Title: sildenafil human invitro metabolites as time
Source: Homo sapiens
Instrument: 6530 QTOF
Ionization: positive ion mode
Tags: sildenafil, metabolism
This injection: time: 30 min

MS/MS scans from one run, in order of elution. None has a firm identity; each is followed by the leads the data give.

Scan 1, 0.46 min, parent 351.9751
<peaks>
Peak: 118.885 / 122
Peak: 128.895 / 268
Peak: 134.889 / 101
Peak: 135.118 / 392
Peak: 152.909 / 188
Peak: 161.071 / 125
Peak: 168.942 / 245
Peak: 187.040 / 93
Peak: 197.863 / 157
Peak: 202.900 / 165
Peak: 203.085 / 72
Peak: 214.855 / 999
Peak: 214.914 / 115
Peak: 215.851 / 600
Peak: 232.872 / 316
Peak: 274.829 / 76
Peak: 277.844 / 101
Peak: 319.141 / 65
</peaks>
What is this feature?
Reads as inorganic or metal-containing ion. Estimated probability 0.65.

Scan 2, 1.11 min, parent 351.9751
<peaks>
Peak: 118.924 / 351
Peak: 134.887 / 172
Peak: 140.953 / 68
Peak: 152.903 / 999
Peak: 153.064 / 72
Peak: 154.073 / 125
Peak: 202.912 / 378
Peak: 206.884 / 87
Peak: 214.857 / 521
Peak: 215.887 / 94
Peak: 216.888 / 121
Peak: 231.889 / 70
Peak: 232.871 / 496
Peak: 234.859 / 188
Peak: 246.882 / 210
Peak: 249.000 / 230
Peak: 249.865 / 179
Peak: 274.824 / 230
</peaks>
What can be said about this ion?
Reads as inorganic or metal-containing ion. Estimated probability 0.65.

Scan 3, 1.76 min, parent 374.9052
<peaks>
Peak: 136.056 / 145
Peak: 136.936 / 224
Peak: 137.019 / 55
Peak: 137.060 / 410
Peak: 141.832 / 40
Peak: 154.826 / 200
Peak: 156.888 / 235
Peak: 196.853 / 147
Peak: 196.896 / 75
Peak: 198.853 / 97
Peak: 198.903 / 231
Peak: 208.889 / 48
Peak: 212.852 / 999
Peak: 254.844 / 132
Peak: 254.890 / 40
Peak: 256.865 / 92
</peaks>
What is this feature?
Reads as inorganic or metal-containing ion. Estimated probability 0.65.

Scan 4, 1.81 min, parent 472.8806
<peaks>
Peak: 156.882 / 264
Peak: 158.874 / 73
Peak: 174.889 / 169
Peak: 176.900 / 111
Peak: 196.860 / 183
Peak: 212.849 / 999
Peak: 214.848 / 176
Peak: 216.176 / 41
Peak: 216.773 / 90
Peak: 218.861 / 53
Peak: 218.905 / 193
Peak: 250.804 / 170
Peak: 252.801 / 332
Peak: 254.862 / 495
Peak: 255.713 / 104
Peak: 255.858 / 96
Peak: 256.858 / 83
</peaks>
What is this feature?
Reads as inorganic or metal-containing ion. Estimated probability 0.65.

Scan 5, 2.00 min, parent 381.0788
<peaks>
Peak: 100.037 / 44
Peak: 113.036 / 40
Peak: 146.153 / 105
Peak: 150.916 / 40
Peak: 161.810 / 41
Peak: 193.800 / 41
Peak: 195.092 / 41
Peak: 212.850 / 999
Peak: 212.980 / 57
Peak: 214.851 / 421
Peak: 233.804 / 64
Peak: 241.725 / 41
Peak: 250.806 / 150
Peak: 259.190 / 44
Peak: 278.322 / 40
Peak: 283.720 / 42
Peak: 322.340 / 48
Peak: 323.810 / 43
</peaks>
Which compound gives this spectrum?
Reads as inorganic or metal-containing ion. Estimated probability 0.80.

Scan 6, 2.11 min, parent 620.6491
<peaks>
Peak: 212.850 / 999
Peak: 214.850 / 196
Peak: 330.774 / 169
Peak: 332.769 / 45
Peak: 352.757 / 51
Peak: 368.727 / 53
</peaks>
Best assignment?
Reads as inorganic or metal-containing ion. Estimated probability 0.80.

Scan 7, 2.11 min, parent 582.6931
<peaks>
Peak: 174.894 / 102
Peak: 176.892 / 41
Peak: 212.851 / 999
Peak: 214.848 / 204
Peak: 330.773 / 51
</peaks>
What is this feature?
Reads as inorganic or metal-containing ion. Estimated probability 0.80.

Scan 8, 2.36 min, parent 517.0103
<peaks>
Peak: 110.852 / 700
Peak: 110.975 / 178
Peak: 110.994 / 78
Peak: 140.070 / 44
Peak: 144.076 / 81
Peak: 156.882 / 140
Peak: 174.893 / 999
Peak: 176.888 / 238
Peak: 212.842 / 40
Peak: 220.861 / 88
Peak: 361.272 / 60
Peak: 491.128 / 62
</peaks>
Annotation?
Reads as inorganic or metal-containing ion. Estimated probability 0.65.

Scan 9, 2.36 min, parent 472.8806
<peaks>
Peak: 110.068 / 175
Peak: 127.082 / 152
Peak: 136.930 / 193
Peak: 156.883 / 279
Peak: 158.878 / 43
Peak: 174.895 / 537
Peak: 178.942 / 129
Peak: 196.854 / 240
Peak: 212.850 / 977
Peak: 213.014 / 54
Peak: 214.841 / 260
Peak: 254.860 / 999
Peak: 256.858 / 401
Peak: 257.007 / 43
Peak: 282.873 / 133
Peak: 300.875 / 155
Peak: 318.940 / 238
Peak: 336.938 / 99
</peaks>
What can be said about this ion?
Reads as inorganic or metal-containing ion. Estimated probability 0.65.

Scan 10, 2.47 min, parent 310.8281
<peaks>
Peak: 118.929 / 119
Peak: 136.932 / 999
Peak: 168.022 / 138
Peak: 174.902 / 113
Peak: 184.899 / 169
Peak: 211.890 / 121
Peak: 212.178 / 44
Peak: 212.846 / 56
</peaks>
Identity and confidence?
Reads as inorganic or metal-containing ion. Estimated probability 0.65.

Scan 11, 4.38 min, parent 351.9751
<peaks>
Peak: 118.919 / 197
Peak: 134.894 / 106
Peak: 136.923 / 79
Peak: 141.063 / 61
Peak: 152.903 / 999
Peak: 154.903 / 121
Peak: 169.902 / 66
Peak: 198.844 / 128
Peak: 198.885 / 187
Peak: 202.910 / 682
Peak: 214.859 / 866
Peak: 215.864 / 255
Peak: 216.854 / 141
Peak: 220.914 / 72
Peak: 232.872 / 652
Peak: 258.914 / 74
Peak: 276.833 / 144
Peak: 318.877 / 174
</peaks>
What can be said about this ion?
Reads as inorganic or metal-containing ion. Estimated probability 0.80.

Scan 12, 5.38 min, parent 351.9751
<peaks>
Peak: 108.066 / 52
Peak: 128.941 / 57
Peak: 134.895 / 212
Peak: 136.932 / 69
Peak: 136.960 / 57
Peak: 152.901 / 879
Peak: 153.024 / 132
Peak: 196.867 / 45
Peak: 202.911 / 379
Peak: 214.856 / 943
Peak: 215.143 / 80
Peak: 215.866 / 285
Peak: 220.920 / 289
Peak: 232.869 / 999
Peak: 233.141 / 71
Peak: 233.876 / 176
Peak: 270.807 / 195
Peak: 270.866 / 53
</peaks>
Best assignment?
Reads as inorganic or metal-containing ion. Estimated probability 0.80.

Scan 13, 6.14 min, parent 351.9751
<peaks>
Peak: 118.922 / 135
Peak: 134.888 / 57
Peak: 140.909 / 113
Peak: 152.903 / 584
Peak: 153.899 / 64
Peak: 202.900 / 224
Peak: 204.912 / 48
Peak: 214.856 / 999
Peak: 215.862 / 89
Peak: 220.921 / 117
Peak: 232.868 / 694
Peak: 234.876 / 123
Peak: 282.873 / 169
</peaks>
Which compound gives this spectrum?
Reads as inorganic or metal-containing ion. Estimated probability 0.80.

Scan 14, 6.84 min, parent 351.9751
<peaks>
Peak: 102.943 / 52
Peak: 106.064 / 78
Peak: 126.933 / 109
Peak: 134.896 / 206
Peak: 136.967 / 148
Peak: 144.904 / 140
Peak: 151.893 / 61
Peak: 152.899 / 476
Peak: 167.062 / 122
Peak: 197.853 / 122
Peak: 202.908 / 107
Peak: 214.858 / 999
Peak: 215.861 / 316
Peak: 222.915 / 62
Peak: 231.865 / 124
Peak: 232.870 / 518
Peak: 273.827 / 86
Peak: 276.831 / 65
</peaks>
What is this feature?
Reads as inorganic or metal-containing ion. Estimated probability 0.80.

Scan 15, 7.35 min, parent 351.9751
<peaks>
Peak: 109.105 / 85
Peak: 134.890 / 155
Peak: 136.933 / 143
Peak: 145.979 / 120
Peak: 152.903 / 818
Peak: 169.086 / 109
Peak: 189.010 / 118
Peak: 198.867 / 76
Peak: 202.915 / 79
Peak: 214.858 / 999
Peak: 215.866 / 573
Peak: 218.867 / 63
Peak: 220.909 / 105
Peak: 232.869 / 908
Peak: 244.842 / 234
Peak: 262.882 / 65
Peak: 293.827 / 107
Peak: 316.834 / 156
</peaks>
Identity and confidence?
Reads as inorganic or metal-containing ion. Estimated probability 0.80.

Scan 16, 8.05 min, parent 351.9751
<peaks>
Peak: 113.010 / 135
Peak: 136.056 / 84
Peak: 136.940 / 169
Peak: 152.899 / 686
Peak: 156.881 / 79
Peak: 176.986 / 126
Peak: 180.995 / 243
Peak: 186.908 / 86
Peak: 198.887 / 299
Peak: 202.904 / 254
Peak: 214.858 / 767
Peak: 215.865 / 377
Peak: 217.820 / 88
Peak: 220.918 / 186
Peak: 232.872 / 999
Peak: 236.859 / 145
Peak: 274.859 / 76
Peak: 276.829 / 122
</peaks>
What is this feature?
Reads as inorganic or metal-containing ion. Estimated probability 0.80.

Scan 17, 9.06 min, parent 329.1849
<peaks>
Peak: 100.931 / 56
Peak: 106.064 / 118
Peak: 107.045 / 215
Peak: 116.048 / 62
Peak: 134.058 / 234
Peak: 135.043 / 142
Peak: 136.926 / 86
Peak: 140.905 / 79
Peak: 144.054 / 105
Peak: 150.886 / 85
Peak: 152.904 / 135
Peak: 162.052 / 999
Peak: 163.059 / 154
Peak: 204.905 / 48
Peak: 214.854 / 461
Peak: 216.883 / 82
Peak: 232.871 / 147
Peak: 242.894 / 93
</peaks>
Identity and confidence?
Composition C19H25N2O3+; not identified further. Much of the strong signal is not assigned to this ion.

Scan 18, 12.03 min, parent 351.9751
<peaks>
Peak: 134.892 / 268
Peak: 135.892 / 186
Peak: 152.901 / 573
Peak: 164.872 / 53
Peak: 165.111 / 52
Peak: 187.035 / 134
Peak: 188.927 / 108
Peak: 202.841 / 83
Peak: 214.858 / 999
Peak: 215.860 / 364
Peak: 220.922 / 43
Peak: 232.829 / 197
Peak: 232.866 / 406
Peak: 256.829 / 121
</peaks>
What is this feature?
Reads as inorganic or metal-containing ion. Estimated probability 0.80.

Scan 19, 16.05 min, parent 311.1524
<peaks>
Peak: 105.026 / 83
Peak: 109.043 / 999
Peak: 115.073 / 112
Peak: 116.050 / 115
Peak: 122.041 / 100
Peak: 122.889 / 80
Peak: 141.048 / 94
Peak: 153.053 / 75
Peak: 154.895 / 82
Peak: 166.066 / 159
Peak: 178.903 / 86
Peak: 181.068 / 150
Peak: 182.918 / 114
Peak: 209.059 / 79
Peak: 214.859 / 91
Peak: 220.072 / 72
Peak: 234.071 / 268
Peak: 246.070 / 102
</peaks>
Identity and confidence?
Composition C19H20FN2O+; not identified further. Much of the strong signal is not assigned to this ion.

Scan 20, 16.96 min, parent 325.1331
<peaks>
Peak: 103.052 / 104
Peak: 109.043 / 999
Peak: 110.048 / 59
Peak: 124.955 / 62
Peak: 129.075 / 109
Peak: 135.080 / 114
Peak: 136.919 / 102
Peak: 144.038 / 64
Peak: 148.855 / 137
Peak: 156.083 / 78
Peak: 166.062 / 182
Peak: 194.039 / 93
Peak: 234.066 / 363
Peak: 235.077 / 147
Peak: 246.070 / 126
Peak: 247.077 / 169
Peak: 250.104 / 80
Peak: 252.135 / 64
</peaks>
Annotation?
Tentative composition C19H18FN2O2+. Much of the strong signal is not assigned to this ion.

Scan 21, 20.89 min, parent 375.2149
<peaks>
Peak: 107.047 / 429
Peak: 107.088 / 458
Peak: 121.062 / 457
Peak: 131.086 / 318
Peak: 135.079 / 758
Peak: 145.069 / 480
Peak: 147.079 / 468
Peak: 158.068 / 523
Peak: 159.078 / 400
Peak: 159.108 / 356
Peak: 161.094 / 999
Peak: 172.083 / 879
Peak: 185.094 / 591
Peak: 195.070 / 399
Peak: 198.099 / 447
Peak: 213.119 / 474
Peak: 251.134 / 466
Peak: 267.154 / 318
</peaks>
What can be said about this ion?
Tentative composition C22H31O5+. Much of the strong signal is not assigned to this ion.

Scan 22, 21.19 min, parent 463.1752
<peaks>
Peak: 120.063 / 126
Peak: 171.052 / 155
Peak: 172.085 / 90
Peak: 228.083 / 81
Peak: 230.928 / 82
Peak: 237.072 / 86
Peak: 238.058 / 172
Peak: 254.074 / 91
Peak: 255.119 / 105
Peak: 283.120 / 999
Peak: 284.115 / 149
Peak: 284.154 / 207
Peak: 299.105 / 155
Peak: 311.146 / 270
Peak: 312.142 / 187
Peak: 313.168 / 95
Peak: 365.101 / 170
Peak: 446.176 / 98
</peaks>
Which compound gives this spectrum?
C20H27N6O5S+; most likely C20H26N6O5S as [M+H]+. No structure assigned. Estimated probability 0.74.
Annotated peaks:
- 311.146 C12H19N6O4+ (C8H8OS lost)
- 284.154 C12H22N5OS+ (C8H5NO4 lost)
- 254.074 C14H12N3S+
- 238.058 C8H8N5O4+
- 237.072 C8H9N6O3+
- 228.083 C14H14NS+
- 171.052 C5H7N4O3+
Structure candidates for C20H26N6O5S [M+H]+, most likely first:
- CCCc1nc(C)c2c(=O)[nH]c(-c3cc(S(=O)(=O)NCCNC=O)ccc3OCC)nn12 (in silico) 13%
- something else 87%

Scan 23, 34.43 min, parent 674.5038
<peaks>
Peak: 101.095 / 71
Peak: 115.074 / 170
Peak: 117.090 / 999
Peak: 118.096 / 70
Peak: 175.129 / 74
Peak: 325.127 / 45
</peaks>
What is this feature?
[M+NH4]+ of C33H68O12; best candidate, uncertain: PPG (11), CC(O)COC(C)COC(C)COC(C)COC(C)COC(C)COC(C)COC(C)COC(C)COC(C)COC(C)CO. A better scan would help confirm this. Estimated probability 0.66.
Annotated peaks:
- 117.090 C6H13O2+
- 101.095 C6H13O+
Structure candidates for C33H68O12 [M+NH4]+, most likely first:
- PPG (11), CC(O)COC(C)COC(C)COC(C)COC(C)COC(C)COC(C)COC(C)COC(C)COC(C)COC(C)CO 66%
- something else 34%

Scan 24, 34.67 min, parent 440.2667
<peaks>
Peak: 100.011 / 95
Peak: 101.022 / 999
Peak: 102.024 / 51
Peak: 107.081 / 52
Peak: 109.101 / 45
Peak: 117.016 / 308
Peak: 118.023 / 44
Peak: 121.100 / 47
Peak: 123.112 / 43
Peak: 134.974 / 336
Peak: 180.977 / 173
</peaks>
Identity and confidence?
Tentative composition C20H42NO7S+.

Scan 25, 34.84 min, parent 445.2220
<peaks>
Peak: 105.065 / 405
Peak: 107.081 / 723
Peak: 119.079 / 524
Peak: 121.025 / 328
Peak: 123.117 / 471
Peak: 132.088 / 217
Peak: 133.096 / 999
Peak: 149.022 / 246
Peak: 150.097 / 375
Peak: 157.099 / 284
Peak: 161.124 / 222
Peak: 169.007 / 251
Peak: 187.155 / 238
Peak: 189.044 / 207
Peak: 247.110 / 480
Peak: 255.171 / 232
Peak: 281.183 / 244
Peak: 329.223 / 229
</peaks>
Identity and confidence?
Tentative composition C25H33O7+. A better scan would help confirm this. Much of the strong signal is not assigned to this ion.
